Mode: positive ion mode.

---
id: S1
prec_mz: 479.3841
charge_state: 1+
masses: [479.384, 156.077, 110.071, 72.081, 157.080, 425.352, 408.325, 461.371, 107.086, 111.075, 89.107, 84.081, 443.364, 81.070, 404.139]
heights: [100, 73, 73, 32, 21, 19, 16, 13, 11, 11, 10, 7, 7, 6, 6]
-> Composition C28H51N2O4+; not identified further. Retention time: 248 s.

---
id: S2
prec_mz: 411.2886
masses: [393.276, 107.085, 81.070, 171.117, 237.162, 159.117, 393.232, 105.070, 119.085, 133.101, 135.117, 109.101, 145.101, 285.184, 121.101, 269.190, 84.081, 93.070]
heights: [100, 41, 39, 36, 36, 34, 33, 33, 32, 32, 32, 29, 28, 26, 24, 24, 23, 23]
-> By mass alone: 171.117 C13H15+, 159.117 C12H15+, 145.101 C11H13+, 135.117 C10H15+, 133.101 C10H13+, 121.101 C9H13+, 119.085 C9H11+, 109.101 C8H13+, 107.085 C8H11+, 105.070 C8H9+, 93.070 C7H9+, 84.081 C5H10N+, 81.070 C6H9+. Commonly read as 84.081 (lysine or pipecolate immonium), though other structures fit. No formula scored well. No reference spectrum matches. Retention time: 249 s.

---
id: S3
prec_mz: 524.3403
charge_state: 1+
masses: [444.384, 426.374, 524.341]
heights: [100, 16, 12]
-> Tentative composition C29H50NO5S+. Retention time: 249 s.
Peak assignments: m/z 524.341 precursor | m/z 444.384 C29H50NO2+ loss of SO3 | m/z 426.374 C29H48NO+ loss of H2O4S
Ranked candidates for C29H49NO5S [M+H]+: CCC(C=CC(C)C1CCC2C3CC(=NO)C4CC(OS(=O)(=O)O)CCC4(C)C3CCC12C)C(C)C, p=10% | CC1CCC2(C)C(C1)CC(OS(=O)(=O)O)C1C2CCC2(C)C(C(C)CCC(=O)N3CCCC3)CCC12, p=3% | none of these, p=87%

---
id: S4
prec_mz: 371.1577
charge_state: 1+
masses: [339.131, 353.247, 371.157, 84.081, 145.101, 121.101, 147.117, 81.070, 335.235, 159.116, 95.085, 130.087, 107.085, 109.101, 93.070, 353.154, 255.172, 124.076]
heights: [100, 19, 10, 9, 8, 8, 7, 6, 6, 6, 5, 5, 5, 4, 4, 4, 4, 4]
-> Likely formula C18H24N2O5 ([M+Na]+, ion C18H24N2NaO5+). This ion alone may not settle the call. Retention time: 249 s.
Peak assignments: m/z 371.157 precursor | m/z 339.131 C17H20N2NaO4+ loss of CH4O | m/z 255.172 C16H24NaO+ | m/z 159.116 C12H15+ | m/z 147.117 C11H15+ | m/z 145.101 C11H13+ | m/z 130.087 C6H12NO2+ | m/z 121.101 C9H13+ | m/z 109.101 C8H13+ | m/z 107.085 C8H11+ | m/z 95.085 C7H11+ | m/z 93.070 C7H9+ | m/z 84.081 C5H10N+ | m/z 81.070 C6H9+

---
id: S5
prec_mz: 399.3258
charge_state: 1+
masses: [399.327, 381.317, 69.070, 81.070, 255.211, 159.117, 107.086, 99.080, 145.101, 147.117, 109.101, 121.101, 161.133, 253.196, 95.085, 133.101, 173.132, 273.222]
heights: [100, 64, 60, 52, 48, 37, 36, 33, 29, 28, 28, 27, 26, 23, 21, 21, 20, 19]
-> Composition C27H43O2+; not identified further. Class: Steroids and steroid derivatives. Retention time: 249 s.
Peak assignments: m/z 399.327 precursor | m/z 273.222 C19H29O+ | m/z 255.211 C19H27+ | m/z 173.132 C13H17+ | m/z 161.133 C12H17+ | m/z 159.117 C12H15+ | m/z 147.117 C11H15+ | m/z 145.101 C11H13+ | m/z 133.101 C10H13+ | m/z 121.101 C9H13+ | m/z 109.101 C8H13+ | m/z 107.086 C8H11+ | m/z 99.080 C6H11O+ | m/z 95.085 C7H11+ | m/z 81.070 C6H9+ | m/z 69.070 C5H9+

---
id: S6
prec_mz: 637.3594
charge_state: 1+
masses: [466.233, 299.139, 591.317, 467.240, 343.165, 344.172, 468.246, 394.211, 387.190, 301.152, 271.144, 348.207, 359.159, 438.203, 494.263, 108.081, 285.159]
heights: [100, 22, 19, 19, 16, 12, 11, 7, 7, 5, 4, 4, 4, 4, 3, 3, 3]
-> Tentative composition C35H49N4O7+. Retention time: 251 s.
Peak assignments: m/z 591.317 C33H43N4O6+ loss of C2H6O | m/z 467.240 C26H33N3O5+• | m/z 466.233 C26H32N3O5+ | m/z 387.190 C21H27N2O5+ | m/z 359.159 C19H23N2O5+ | m/z 348.207 C22H26N3O+ | m/z 344.172 C19H24N2O4+• | m/z 343.165 C19H23N2O4+ | m/z 299.139 C17H19N2O3+ | m/z 271.144 C16H19N2O2+

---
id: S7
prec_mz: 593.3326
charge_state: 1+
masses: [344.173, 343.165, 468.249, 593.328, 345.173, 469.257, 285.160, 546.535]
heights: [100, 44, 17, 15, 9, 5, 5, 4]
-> Likely formula C33H44N4O6 ([M+H]+, ion C33H45N4O6+). Class: Tetrapyrroles and derivatives. Retention time: 253 s.
Peak assignments: m/z 593.328 precursor | m/z 468.249 C26H34N3O5+ | m/z 344.173 C19H24N2O4+• | m/z 343.165 C19H23N2O4+ | m/z 285.160 C17H21N2O2+
Ranked candidates for C33H44N4O6 [M+H]+: CCC1=C(C)C(Cc2[nH]c(C=C3N=C(CC4NC(=O)C(C)C4CC)C(C)=C3CCC(=O)O)c(CCC(=O)O)c2C)NC1=O (in silico), p=16% | none of these, p=84%

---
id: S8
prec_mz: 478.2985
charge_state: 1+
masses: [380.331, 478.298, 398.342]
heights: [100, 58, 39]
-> Tentative composition C27H44NO4S+. Retention time: 253 s.
Peak assignments: m/z 478.298 precursor | m/z 398.342 C27H44NO+ loss of SO3 | m/z 380.331 C27H42N+ loss of H2O4S

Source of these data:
Source given for the study: environmental samples
Mass spectrometer: Q Exactive
Preparation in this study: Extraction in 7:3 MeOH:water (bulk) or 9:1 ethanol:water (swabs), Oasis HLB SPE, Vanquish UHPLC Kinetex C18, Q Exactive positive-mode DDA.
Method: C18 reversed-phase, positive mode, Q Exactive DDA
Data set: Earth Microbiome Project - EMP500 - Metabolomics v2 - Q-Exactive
